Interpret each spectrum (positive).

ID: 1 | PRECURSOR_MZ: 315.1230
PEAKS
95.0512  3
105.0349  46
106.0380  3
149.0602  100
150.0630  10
Likely Diethylene glycol dibenzoate, O=C(OCCOCCOC(=O)c1ccccc1)c1ccccc1 or a close isomer (C18H18O5, [M+H]+). Estimated probability 0.89. Retention 8.2 min.
Possible structures for C18H18O5 [M+H]+ (probability): 0.42 Diethylene glycol dibenzoate, O=C(OCCOCCOC(=O)c1ccccc1)c1ccccc1 | 0.58 other
Assigned peaks: m/z 149.0602 C9H9O2+ | m/z 105.0349 C7H5O+

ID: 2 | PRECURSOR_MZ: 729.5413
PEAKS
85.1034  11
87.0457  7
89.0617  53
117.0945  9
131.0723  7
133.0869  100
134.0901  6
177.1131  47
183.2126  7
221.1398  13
[M+H]+ of C37H76O13; a weak lead is CCCCCCCCCCCCCOCCOCCOCCOCCOCCOCCOCCOCCOCCOCCOCCOCCO or something close to it. Class: Organooxygen compounds. Estimated probability 0.51. Retention 7.3 min.
Possible structures for C37H76O13 [M+H]+ (probability): 0.36 CCCCCCCCCCCCCOCCOCCOCCOCCOCCOCCOCCOCCOCCOCCOCCOCCO | 0.06 CC(C)CCCCCCCCCCOCCOCCOCCOCCOCCOCCOCCOCCOCCOCCOCCOCCO | 0.05 CCCCCCC(CCCCC)COCCOCCOCCOCCOCCOCCOCCOCCOCCOCCOCCOCCO | 0.04 CCCCCCCC(CCCCC)OCCOCCOCCOCCOCCOCCOCCOCCOCCOCCOCCOCCO | 0.49 other
Assigned peaks: m/z 221.1398 C10H21O5+ | m/z 177.1131 C8H17O4+ | m/z 133.0869 C6H13O3+ | m/z 87.0457 C4H7O2+

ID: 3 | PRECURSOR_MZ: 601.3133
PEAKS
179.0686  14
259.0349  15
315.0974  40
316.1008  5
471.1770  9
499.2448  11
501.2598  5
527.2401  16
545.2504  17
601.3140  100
C28H51NaO10P+; most likely C28H51O10P as [M+Na]+. No structure assigned. A better scan would help confirm this. Estimated probability 0.79. Retention 8.3 min.
Assigned peaks: m/z 601.3140 C28H51NaO10P+ (precursor) | m/z 545.2504 C24H43NaO10P+ (loss of C4H8) | m/z 527.2401 C24H41NaO9P+ (loss of C4H10O) | m/z 471.1770 C20H33NaO9P+

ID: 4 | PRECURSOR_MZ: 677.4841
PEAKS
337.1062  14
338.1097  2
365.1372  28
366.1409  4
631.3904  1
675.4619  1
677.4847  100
Tentative composition C34H70NaO11+. This ion alone may not settle the call. Retention 7.8 min.

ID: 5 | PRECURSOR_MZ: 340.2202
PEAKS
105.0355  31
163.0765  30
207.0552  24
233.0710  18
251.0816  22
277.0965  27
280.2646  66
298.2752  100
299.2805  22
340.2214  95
Unassigned. Retention 7.5 min.

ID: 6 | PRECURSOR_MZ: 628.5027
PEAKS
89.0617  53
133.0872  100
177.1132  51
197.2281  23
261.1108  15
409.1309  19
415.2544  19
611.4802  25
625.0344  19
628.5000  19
Tentative composition C32H70NO10+. A better scan would help confirm this. Estimated probability 0.65. Retention 7.8 min.
Possible structures for C32H66O10 [M+NH4]+ (probability): 0.30 CCCCCCCCCCCCCCOCCOCCOCCOCCOCCOCCOCCOCCOCCO | 0.04 CCCCCCCCOCCOCCOCCOCCOCCOCCOCCOCCOCCOCCCCCC | 0.03 CCCCCCCOCCOCCOCCOCCOCCOCCOCCOCCOCCOCCCCCCC | 0.63 other
Assigned peaks: m/z 628.5000 C32H70NO10+ (precursor) | m/z 415.2544 C18H39O10+ | m/z 197.2281 C14H29+ | m/z 177.1132 C8H17O4+ | m/z 133.0872 C6H13O3+

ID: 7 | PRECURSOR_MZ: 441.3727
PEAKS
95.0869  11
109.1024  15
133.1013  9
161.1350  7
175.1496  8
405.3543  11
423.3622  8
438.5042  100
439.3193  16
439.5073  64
Composition C30H49O2+; not identified further. A better scan would help confirm this. Much of the strong signal is not assigned to this ion. Retention 8.4 min.

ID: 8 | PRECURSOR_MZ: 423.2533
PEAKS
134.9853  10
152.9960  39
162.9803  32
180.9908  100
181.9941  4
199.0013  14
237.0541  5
Tentatively dibutyl 2-dibutoxyphosphorylbutanedioate, CCCCOC(=O)CC(C(=O)OCCCC)P(=O)(OCCCC)OCCCC (C20H39O7P, [M+H]+). A better scan would help confirm this. Estimated probability 0.56. Retention 7.5 min.
Possible structures for C20H39O7P [M+H]+ (probability): 0.56 dibutyl 2-dibutoxyphosphorylbutanedioate, CCCCOC(=O)CC(C(=O)OCCCC)P(=O)(OCCCC)OCCCC | 0.44 other
Assigned peaks: m/z 237.0541 C8H14O6P+ | m/z 180.9908 C4H6O6P+ | m/z 162.9803 C4H4O5P+ | m/z 152.9960 C3H6O5P+ | m/z 134.9853 C3H4O4P+

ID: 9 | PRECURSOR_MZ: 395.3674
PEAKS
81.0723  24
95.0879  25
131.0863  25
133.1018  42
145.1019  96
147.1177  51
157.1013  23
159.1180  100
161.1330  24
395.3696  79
C29H47+; most likely C29H50O2 as [M+H-2H2O]+. No structure assigned. Class: Steroids and steroid derivatives. Estimated probability 0.90. Retention 7.8 min.
Assigned peaks: m/z 395.3696 C29H47+ (precursor) | m/z 161.1330 C12H17+ | m/z 159.1180 C12H15+ | m/z 157.1013 C12H13+ | m/z 147.1177 C11H15+ | m/z 145.1019 C11H13+ | m/z 133.1018 C10H13+ | m/z 131.0863 C10H11+

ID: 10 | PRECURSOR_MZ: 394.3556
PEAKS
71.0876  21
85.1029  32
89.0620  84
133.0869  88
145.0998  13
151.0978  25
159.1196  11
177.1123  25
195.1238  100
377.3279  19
[M+NH4]+ of C21H44O5; a weak lead is 2-[2-[2-(2-tridecoxyethoxy)ethoxy]ethoxy]ethanol, CCCCCCCCCCCCCOCCOCCOCCOCCO or something close to it. Class: Organooxygen compounds. A better scan would help confirm this. Estimated probability 0.58. Retention 7.6 min.
Possible structures for C21H44O5 [M+NH4]+ (probability): 0.58 2-[2-[2-(2-tridecoxyethoxy)ethoxy]ethoxy]ethanol, CCCCCCCCCCCCCOCCOCCOCCOCCO | 0.42 other
Assigned peaks: m/z 377.3279 C21H45O5+ (loss of NH3) | m/z 195.1238 C8H19O5+ | m/z 151.0978 C6H15O4+ | m/z 145.0998 C11H13+ | m/z 85.1029 C6H13+

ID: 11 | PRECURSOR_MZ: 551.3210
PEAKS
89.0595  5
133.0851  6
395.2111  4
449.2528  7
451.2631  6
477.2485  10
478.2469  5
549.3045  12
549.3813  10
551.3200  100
C28H48NaO9+; most likely C28H48O9 as [M+Na]+. No structure assigned. This ion alone may not settle the call. Estimated probability 0.72. Retention 8.5 min.
Assigned peaks: m/z 551.3200 C28H48NaO9+ (precursor) | m/z 477.2485 C24H38NaO8+ (loss of C4H10O) | m/z 133.0851 C6H13O3+ | m/z 89.0595 C4H9O2+

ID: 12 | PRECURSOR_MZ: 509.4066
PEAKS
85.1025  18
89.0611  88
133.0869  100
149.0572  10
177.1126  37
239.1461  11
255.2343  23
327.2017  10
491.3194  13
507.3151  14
C27H57O8+; most likely C27H56O8 as [M+H]+. No structure assigned. Class: Organooxygen compounds. A better scan would help confirm this. Estimated probability 0.88. Retention 7.7 min.
Possible structures for C27H56O8 [M+H]+ (probability): 0.10 CCCCCCCCCCCCCOCCOCCOCCOCCOCCOCCOCCO | 0.08 CC(C)CCCCCCCCCCOCCOCCOCCOCCOCCOCCOCCO | 0.82 other
Assigned peaks: m/z 327.2017 C14H31O8+ | m/z 255.2343 C16H31O2+ | m/z 239.1461 C10H23O6+ | m/z 85.1025 C6H13+

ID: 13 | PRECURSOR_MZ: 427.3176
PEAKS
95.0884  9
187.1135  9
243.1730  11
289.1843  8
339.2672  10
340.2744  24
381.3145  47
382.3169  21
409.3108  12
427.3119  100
Tentative formulas, best first: C23H43N2O5+ 0.71; C26H44NaO3+ 0.25. Top candidate: [M+H]+ of C23H42N2O5. If C23H43N2O5+: assigned ions: 381.3145 C22H41N2O3+, 339.2672 C19H35N2O3+, 187.1135 C13H15O+. Retention 8.1 min.

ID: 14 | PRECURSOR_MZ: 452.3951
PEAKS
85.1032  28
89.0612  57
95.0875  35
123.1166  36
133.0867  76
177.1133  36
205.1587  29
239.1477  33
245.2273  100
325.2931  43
Likely CCCCCCCCCCCCCCOCCOCCOCCOCCOCCO or a close isomer (C24H50O6, [M+NH4]+). Class: Organooxygen compounds. A better scan would help confirm this. Estimated probability 0.70. Retention 7.9 min.
Possible structures for C24H50O6 [M+NH4]+ (probability): 0.70 CCCCCCCCCCCCCCOCCOCCOCCOCCOCCO | 0.30 other
Assigned peaks: m/z 245.2273 C18H29+ | m/z 239.1477 C10H23O6+ | m/z 205.1587 C14H21O+ | m/z 123.1166 C9H15+

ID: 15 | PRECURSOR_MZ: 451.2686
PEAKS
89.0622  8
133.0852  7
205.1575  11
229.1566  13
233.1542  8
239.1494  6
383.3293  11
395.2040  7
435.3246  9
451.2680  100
C23H40NaO7+; most likely C23H40O7 as [M+Na]+. No structure assigned. This ion alone may not settle the call. Estimated probability 0.82. Retention 7.9 min.
Assigned peaks: m/z 451.2680 C23H40NaO7+ (precursor) | m/z 395.2040 C19H32NaO7+ (loss of C4H8) | m/z 239.1494 C10H23O6+ | m/z 233.1542 C15H21O2+ | m/z 133.0852 C6H13O3+

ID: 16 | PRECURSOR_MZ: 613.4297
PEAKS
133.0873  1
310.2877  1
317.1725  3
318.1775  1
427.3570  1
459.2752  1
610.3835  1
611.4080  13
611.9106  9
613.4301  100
Tentative composition C32H62NaO9+. This ion alone may not settle the call. Retention 8.5 min.

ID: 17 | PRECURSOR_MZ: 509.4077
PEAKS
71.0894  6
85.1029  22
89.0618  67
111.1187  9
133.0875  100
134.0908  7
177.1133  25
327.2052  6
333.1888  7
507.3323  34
Tentative composition C27H57O8+. Estimated probability 0.52. Retention 7.3 min.
Possible structures for C27H56O8 [M+H]+ (probability): 0.21 CCCCCCCCCCCCCOCCOCCOCCOCCOCCOCCOCCO | 0.04 CC(C)CCCCCCCCCCOCCOCCOCCOCCOCCOCCOCCO | 0.75 other
Assigned peaks: m/z 85.1029 C6H13+

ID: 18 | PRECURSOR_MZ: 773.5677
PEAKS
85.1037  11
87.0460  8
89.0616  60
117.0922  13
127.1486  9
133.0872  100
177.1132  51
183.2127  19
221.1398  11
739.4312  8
Tentative composition C39H81O14+. This ion alone may not settle the call. Estimated probability 0.77. Retention 7.4 min.
Assigned peaks: m/z 221.1398 C10H21O5+ | m/z 177.1132 C8H17O4+ | m/z 133.0872 C6H13O3+ | m/z 127.1486 C9H19+ | m/z 117.0922 C6H13O2+

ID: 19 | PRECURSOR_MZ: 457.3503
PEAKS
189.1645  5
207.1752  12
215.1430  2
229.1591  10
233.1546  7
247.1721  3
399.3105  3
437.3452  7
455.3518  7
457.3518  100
Tentative composition C24H50NaO6+. This ion alone may not settle the call. Retention 7.6 min.

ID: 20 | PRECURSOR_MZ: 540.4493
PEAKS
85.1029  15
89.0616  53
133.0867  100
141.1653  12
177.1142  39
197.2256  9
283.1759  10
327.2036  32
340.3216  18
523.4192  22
Tentative composition C28H62NO8+. A better scan would help confirm this. Estimated probability 0.69. Retention 7.9 min.
Assigned peaks: m/z 523.4192 C28H59O8+ (loss of NH3) | m/z 327.2036 C14H31O8+ | m/z 283.1759 C12H27O7+ | m/z 197.2256 C14H29+ | m/z 141.1653 C10H21+ | m/z 85.1029 C6H13+

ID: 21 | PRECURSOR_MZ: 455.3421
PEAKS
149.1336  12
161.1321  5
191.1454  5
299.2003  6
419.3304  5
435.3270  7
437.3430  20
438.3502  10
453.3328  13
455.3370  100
Fragments with one fitting formula: 149.1336 C11H17+. Retention 8.5 min.

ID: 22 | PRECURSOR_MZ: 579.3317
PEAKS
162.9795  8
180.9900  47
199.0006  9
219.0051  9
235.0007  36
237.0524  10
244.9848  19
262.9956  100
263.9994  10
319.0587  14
C28H52O10P+; most likely C28H51O10P as [M+H]+. No structure assigned. A better scan would help confirm this. Estimated probability 0.76. Retention 8.3 min.
Possible structures for C28H51O10P [M+H]+ (probability): 0.13 CCCCOC(=O)CC(C(=O)OCCCC)P(=O)(OCCCC)C(CC(=O)OCCCC)C(=O)OCCCC (in silico) | 0.87 other
Assigned peaks: m/z 244.9848 C8H6O7P+ | m/z 180.9900 C4H6O6P+ | m/z 162.9795 C4H4O5P+

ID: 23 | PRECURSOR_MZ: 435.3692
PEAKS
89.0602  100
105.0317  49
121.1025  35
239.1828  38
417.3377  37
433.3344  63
Tentative composition C24H51O6+. This ion alone may not settle the call. Estimated probability 0.72. Retention 8.2 min.
Assigned peaks: m/z 121.1025 C9H13+ | m/z 105.0317 C7H5O+

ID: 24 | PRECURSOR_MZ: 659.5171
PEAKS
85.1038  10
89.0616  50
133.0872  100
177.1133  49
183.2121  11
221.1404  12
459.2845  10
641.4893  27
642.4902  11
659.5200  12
Tentative composition C39H72NaO6+. Retention 7.4 min.
Assigned peaks: m/z 659.5200 C39H72NaO6+ (precursor) | m/z 183.2121 C13H27+

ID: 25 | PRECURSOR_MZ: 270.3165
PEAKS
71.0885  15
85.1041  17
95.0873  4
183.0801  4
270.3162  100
Composition C18H40N+; not identified further. Retention 7.8 min.

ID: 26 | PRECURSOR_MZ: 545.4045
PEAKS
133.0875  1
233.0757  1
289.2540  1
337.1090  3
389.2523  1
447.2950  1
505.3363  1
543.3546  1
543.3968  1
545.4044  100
Tentative composition C28H58NaO8+. This ion alone may not settle the call. Retention 8.0 min.

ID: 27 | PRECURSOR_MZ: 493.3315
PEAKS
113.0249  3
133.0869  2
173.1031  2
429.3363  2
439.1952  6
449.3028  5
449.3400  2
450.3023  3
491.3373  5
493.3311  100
Tentative composition C30H46NaO4+. This ion alone may not settle the call. Retention 8.1 min.

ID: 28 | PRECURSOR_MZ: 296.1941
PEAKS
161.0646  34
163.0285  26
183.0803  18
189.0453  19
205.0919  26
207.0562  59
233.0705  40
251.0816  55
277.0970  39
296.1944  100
Not annotated. Retention 7.5 min.

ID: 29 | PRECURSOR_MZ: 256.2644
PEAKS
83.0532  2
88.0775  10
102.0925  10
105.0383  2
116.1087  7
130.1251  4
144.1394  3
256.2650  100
Composition C16H34NO+; not identified further. A better scan would help confirm this. Estimated probability 0.98. Retention 7.8 min.
Assigned peaks: m/z 256.2650 C16H34NO+ (precursor) | m/z 144.1394 C8H18NO+ | m/z 116.1087 C6H14NO+ | m/z 102.0925 C5H12NO+

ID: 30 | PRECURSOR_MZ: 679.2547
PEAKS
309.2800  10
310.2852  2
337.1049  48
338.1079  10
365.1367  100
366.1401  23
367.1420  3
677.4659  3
Tentative formulas, best first: C40H39O10+ 0.14. Retention 8.5 min.

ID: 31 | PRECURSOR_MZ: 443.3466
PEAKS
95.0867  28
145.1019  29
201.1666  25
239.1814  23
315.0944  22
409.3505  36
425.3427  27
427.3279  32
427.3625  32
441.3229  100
Fragments with one fitting formula: 95.0867 C7H11+. Retention 8.1 min.

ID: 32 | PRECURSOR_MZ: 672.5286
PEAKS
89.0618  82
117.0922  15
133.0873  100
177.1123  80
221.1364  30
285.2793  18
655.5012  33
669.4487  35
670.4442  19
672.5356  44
C34H74NO11+; most likely C34H70O11 as [M+NH4]+. No structure assigned. Estimated probability 0.71. Retention 8.1 min.
Possible structures for C34H70O11 [M+NH4]+ (probability): 0.29 CCCCCCCCCCCCCCOCCOCCOCCOCCOCCOCCOCCOCCOCCOCCO | 0.04 CCCCCCCCOCCOCCOCCOCCOCCOCCOCCOCCOCCOCCOCCCCCC | 0.67 other
Assigned peaks: m/z 655.5012 C34H71O11+ (loss of NH3) | m/z 285.2793 C18H37O2+ | m/z 221.1364 C10H21O5+ | m/z 177.1123 C8H17O4+ | m/z 133.0873 C6H13O3+ | m/z 117.0922 C6H13O2+

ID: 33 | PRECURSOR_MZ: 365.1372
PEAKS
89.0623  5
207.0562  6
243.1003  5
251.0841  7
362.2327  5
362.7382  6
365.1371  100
Tentative composition C20H22NaO5+. A better scan would help confirm this. Retention 7.7 min.

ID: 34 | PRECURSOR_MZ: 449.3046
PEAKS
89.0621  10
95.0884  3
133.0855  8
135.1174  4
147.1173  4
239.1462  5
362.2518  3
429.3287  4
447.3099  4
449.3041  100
Composition C28H42NaO3+; not identified further. This ion alone may not settle the call. Retention 8.1 min.

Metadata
Species: Homo sapiens
Acquired on: maXis
Preparation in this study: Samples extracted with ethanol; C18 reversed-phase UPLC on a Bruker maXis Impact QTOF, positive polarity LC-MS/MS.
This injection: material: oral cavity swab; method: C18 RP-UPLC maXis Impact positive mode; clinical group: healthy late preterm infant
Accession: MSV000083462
